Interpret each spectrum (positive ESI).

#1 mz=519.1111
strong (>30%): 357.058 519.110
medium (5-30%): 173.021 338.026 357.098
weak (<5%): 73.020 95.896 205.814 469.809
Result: Best ion formula, uncertain: C22H24NaO13+. Confidence 0.69. Eluted at 4.3 min.
Assigned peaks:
  519.110: precursor
  357.098: C19H17O7+ loss of C3H7NaO6
  357.058: C16H14NaO8+ loss of C6H10O5
  173.021: C8H6NaO3+

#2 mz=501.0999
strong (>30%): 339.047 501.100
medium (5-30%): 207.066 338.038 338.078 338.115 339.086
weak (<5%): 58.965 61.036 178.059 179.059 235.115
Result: Tentatively Pedaliin, COc1cc2oc(-c3ccc(O)c(O)c3)cc(=O)c2c(O)c1OC1OC(CO)C(O)C(O)C1O or a related isomer (C22H22O12, [M+Na]+). Class: Flavonoids. Confidence 0.52. Eluted at 4.3 min.
Candidates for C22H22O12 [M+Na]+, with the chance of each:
  Rhamnetin 3-galactoside, COc1cc(O)c2c(=O)c(OC3OC(CO)C(O)C(O)C3O)c(-c3ccc(O)c(O)c3)oc2c1, p=6%
  Pedaliin, COc1cc2oc(-c3ccc(O)c(O)c3)cc(=O)c2c(O)c1OC1OC(CO)C(O)C(O)C1O, p=5%
  something else, p=89%
Assigned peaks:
  501.100: precursor
  339.086: C19H15O6+ loss of C3H7NaO6
  339.047: C16H12NaO7+ loss of C6H10O5
  338.038: C16H11NaO7+•
  207.066: C11H11O4+

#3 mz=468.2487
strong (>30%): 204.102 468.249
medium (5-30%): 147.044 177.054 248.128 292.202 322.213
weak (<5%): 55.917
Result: Tentatively COc1cc(C=CC(=O)N(CCCCN)CCCNC(=O)C=Cc2ccc(O)cc2)ccc1O or a related isomer (C26H33N3O5, [M+H]+). Confidence 0.53. Eluted at 4.4 min.
Candidates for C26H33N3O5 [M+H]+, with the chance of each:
  COc1cc(C=CC(=O)N(CCCCN)CCCNC(=O)C=Cc2ccc(O)cc2)ccc1O, p=24%
  COc1cc(C=CC(=O)NCCCCNCCCNC(=O)C=Cc2ccc(O)cc2)ccc1O, p=8%
  COc1cc(C=CC(=O)NCCCCN(CCCN)C(=O)C=Cc2ccc(O)cc2)ccc1O, p=3%
  something else, p=65%
Assigned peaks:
  468.249: precursor
  322.213: C17H28N3O3+ loss of C9H6O2
  292.202: C16H26N3O2+ loss of C10H8O3
  248.128: C14H18NO3+
  204.102: C12H14NO2+
  177.054: C10H9O3+
  147.044: C9H7O2+

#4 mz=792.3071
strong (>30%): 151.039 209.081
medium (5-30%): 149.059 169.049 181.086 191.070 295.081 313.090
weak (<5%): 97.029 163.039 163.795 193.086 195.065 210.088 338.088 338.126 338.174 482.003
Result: Ion C38H50NO17+, likely [M+NH4]+ of C38H46O17; structure open. A better scan would help confirm this. Confidence 0.84. Eluted at 4.5 min.
Assigned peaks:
  295.081: C14H15O7+
  209.081: C11H13O4+
  191.070: C11H11O3+
  181.086: C10H13O3+
  169.049: C8H9O4+
  151.039: C8H7O3+
  149.059: C9H9O2+

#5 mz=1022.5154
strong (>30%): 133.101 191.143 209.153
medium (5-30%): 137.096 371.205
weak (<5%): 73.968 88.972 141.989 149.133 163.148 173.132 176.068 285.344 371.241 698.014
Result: Best ion formula, uncertain: C48H80NO22+. Confidence 0.78. Eluted at 4.5 min.
Assigned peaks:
  371.205: C19H31O7+
  209.153: C13H21O2+
  191.143: C13H19O+
  149.133: C11H17+
  137.096: C9H13O+
  133.101: C10H13+

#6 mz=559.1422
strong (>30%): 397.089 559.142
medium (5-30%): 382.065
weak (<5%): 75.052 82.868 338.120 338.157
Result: Best ion formula, uncertain: C25H28NaO13+. Confidence 0.82. Eluted at 4.5 min.
Candidates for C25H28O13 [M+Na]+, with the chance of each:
  Caviunin 7-O-glucoside, COc1cc(OC)c(-c2coc3cc(OC4OC(CO)C(O)C(O)C4O)c(OC)c(O)c3c2=O)cc1OC, p=22%
  Galactobuxin, COc1cc(-c2oc3cc(OC)c(OC)c(O)c3c(=O)c2OC)ccc1OC1OC(CO)C(O)C(O)C1O, p=15%
  3,6,7,4'-tetramethylquercetagetin 3'-O-glucoside, COc1ccc(-c2oc3cc(OC)c(OC)c(O)c3c(=O)c2OC)cc1OC1OC(CO)C(O)C(O)C1O, p=6%
  COc1cc(O)c2c(=O)c(OC)c(-c3cc(OC)c(OC)cc3OC3OC(CO)C(O)C(O)C3O)oc2c1, p=5%
  COc1cc(-c2coc3cc(OC4OC(CO)C(O)C(O)C4O)c(OC)c(O)c3c2=O)cc(OC)c1OC, p=5%
  something else, p=47%
Assigned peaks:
  559.142: precursor
  397.089: C19H18NaO8+ loss of C6H10O5
  382.065: C18H15NaO8+•

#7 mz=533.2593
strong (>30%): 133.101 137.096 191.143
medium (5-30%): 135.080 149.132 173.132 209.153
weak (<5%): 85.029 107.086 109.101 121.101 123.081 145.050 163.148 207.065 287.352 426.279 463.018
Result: Tentatively CC1=CC(=O)CC(C)(C)C1C=CC(C)OC1OC(CO)C(O)C(O)C1OC1OC(CO)C(O)C(O)C1O or a related isomer (C25H40O12, [M+H]+). Confidence 0.51. Eluted at 4.5 min.
Candidates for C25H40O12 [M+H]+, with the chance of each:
  CC1=CC(=O)CC(C)(C)C1C=CC(C)OC1OC(CO)C(O)C(O)C1OC1OC(CO)C(O)C(O)C1O, p=12%
  CC1=CC(=O)CC(C)(C)C1C=CC(C)OC1OC(COC2OC(CO)C(O)C(O)C2O)C(O)C(O)C1O, p=11%
  something else, p=77%
Assigned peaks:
  209.153: C13H21O2+
  191.143: C13H19O+
  173.132: C13H17+
  149.132: C11H17+
  137.096: C9H13O+
  135.080: C9H11O+
  133.101: C10H13+

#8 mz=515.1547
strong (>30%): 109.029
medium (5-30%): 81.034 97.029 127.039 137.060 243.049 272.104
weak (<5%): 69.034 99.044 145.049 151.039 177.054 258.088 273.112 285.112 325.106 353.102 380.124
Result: By mass alone: 109.029 C6H5O2+, 97.029 C5H5O2+, 81.034 C5H5O+. Eluted at 4.6 min.

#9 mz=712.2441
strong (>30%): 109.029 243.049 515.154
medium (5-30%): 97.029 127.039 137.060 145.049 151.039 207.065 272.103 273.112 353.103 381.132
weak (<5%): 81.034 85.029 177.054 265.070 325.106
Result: Best ion formula, uncertain: C32H42NO17+. Confidence 0.58. Eluted at 4.6 min.
Candidates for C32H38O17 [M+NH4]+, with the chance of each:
  COc1cc(C2C3C(=O)OCC4OC(CO)(OC5OC(CO)C(O)C(O)C5O)C(OC(=O)C3C2c2ccc(O)c(OC)c2)C4O)ccc1O, p=34%
  Sucrose 1',4'-(4,4'-dihydroxy-3,3'-dimethoxy-b-truxinate), COc1cc(C2C3C(=O)OCC4(OC5OC(CO)C(O)C(O)C5O)OC(CO)C(OC(=O)C3C2c2ccc(O)c(OC)c2)C4O)ccc1O, p=7%
  something else, p=59%
Assigned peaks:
  515.154: C26H27O11+ loss of C6H15NO6
  381.132: C22H21O6+
  353.103: C20H17O6+
  325.106: C19H17O5+
  273.112: C16H17O4+
  272.103: C16H16O4+•
  243.049: C10H11O7+
  207.065: C11H11O4+
  151.039: C8H7O3+
  145.049: C6H9O4+
  137.060: C8H9O2+
  127.039: C6H7O3+
  109.029: C6H5O2+
  97.029: C5H5O2+
  81.034: C5H5O+

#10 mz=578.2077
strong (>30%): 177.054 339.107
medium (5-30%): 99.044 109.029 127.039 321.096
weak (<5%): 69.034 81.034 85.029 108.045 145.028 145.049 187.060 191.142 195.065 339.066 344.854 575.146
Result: Tentatively COc1cc(C=CC(=O)OCC2OC(CO)(OC3OC(COC(C)=O)C(O)C(O)C3O)C(O)C2O)ccc1O or a related isomer (C24H32O15, [M+NH4]+). Class: Cinnamic acids and derivatives. Confidence 0.53. Eluted at 4.6 min.
Candidates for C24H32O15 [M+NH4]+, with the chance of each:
  COc1cc(C=CC(=O)OCC2OC(CO)(OC3OC(COC(C)=O)C(O)C(O)C3O)C(O)C2O)ccc1O, p=23%
  something else, p=77%
Assigned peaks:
  339.107: C16H19O8+
  321.096: C16H17O7+
  177.054: C10H9O3+
  145.028: C9H5O2+
  127.039: C6H7O3+
  109.029: C6H5O2+
  99.044: C5H7O2+

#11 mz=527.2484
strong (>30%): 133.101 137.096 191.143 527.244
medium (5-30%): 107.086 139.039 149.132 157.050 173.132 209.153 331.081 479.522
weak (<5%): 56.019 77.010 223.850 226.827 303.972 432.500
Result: Candidate ion formulas, none certain: C26H39O11+ (71% of fragment height). The first would be C26H38O11 as [M+H]+. If C26H39O11+: fragments: 209.153 C13H21O2+, 191.143 C13H19O+, 173.132 C13H17+, 157.050 C7H9O4+, 149.132 C11H17+, 139.039 C7H7O3+, 137.096 C9H13O+, 133.101 C10H13+, 107.086 C8H11+. Eluted at 4.6 min.

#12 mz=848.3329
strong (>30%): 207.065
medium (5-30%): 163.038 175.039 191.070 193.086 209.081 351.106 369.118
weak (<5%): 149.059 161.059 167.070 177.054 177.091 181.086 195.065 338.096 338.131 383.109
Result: Ion C41H54NO18+, likely [M+NH4]+ of C41H50O18; structure open. Confidence 0.85. Eluted at 4.6 min.
Assigned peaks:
  369.118: C17H21O9+
  351.106: C17H19O8+
  209.081: C11H13O4+
  207.065: C11H11O4+
  193.086: C11H13O3+
  191.070: C11H11O3+
  181.086: C10H13O3+
  175.039: C10H7O3+
  163.038: C9H7O3+
  161.059: C10H9O2+

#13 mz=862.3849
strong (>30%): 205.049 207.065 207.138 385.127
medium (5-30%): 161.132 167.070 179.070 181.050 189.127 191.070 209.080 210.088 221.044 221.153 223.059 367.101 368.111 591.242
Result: By mass alone: 161.132 C12H17+. Eluted at 4.6 min.

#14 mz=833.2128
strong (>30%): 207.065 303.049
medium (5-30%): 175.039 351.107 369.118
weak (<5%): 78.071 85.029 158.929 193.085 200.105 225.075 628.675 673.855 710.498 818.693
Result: Tentatively Quercetin 3-(6'''-sinapylglucosyl)(1->2)-galactoside, COc1cc(C=CC(=O)OCC2OC(OC3C(Oc4c(-c5ccc(O)c(O)c5)oc5cc(O)cc(O)c5c4=O)OC(CO)C(O)C3O)C(O)C(O)C2O)cc(OC)c1O or a related isomer (C38H40O21, [M+H]+). Class: Flavonoids. Confidence 0.53. Eluted at 4.6 min.
Candidates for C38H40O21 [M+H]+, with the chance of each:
  Quercetin 3-(6'''-sinapylglucosyl)(1->2)-galactoside, COc1cc(C=CC(=O)OCC2OC(OC3C(Oc4c(-c5ccc(O)c(O)c5)oc5cc(O)cc(O)c5c4=O)OC(CO)C(O)C3O)C(O)C(O)C2O)cc(OC)c1O, p=22%
  COc1cc(C=CC(=O)OC2C(OC3C(Oc4c(-c5ccc(O)c(O)c5)oc5cc(O)cc(O)c5c4=O)OC(CO)C(O)C3O)OC(CO)C(O)C2O)cc(OC)c1O (in silico), p=4%
  COc1cc(C=CC(=O)OCC2OC(Oc3c(-c4ccc(O)c(O)c4)oc4cc(O)cc(O)c4c3=O)C(OC3OC(CO)C(O)C(O)C3O)C(O)C2O)cc(OC)c1O (in silico), p=4%
  something else, p=70%
Assigned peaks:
  369.118: C17H21O9+
  351.107: C17H19O8+
  303.049: C15H11O7+
  207.065: C11H11O4+
  175.039: C10H7O3+

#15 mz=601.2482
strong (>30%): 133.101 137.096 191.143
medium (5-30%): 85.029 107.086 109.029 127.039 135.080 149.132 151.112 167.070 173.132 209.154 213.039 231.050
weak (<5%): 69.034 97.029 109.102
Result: Ion C28H41O14+, likely [M+H]+ of C28H40O14; structure open. Confidence 0.86. Eluted at 4.6 min.
Candidates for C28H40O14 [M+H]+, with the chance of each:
  CC1=CC(=O)CC(C)(C)C1C=CC(C)OC1OC(COC(=O)CC(=O)O)C(O)C(OC(=O)CC(C)(O)CC(=O)O)C1O (in silico), p=15%
  something else, p=85%
Assigned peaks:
  231.050: C9H11O7+
  213.039: C9H9O6+
  209.154: C13H21O2+
  191.143: C13H19O+
  173.132: C13H17+
  167.070: C9H11O3+
  151.112: C10H15O+
  149.132: C11H17+
  137.096: C9H13O+
  135.080: C9H11O+
  133.101: C10H13+
  127.039: C6H7O3+
  109.102: C8H13+
  109.029: C6H5O2+
  107.086: C8H11+
  97.029: C5H5O2+
  85.029: C4H5O2+
  69.034: C4H5O+

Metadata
Organism or sample type: Adenium obesum
Instrument: Orbitrap Fusion
This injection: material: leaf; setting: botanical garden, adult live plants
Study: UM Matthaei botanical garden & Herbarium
